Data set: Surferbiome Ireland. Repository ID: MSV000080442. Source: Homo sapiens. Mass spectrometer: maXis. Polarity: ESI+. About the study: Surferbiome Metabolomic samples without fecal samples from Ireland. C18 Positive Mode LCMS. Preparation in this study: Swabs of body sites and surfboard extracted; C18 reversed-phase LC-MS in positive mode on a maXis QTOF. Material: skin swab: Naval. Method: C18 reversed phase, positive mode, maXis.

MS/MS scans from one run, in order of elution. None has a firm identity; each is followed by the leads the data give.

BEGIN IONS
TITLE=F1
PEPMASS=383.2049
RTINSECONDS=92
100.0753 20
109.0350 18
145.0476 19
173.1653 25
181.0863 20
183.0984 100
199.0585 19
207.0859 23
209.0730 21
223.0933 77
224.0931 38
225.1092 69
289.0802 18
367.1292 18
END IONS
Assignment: Low-mass fragments fit 173.1653 C9H21N2O+.

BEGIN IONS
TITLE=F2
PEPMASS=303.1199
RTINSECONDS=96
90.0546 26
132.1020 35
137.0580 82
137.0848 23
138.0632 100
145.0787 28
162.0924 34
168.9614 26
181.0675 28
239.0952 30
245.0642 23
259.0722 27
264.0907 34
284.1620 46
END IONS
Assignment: Low-mass fragments fit 90.0546 C3H8NO2+.

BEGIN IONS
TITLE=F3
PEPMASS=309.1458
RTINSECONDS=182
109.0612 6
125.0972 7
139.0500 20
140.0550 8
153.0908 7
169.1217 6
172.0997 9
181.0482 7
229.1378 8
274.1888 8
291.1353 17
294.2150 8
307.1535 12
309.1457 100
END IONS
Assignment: Precursor loses H2O to 291.1353. Low-mass fragments fit 139.0500 C6H7N2O2+.

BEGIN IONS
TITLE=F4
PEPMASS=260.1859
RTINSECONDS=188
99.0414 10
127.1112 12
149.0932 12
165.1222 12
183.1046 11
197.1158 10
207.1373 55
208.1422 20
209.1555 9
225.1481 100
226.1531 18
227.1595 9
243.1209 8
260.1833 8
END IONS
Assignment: Ion formula probably C13H26NO4+.
Peaks:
  m/z 127.1112 C8H15O+
  m/z 207.1373 C13H19O2+ (loss of 2 H2O + NH3)
  m/z 225.1481 C13H21O3+ (loss of H2O + NH3)
  m/z 260.1833 precursor

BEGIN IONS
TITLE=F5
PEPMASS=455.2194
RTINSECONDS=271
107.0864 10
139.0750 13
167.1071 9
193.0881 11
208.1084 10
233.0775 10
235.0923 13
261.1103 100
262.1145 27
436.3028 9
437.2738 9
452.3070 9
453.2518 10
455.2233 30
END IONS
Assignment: Low-mass fragments fit 107.0864 C8H11+.

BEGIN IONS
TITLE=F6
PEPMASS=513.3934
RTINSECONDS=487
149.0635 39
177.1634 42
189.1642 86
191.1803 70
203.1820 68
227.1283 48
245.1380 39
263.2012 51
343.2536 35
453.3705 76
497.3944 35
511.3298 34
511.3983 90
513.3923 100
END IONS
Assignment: Ion formula probably C33H53O4+. Much of the strong signal is not assigned to this ion.

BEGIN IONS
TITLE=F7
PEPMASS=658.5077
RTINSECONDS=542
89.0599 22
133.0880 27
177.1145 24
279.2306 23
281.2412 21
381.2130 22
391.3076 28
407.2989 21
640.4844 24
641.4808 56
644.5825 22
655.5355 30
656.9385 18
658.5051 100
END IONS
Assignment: Precursor loses NH3 to 641.4808. Low-mass fragments fit 89.0599 C4H9O2+. Commonly read as 89.0599 (polyethylene glycol unit), though other structures fit.
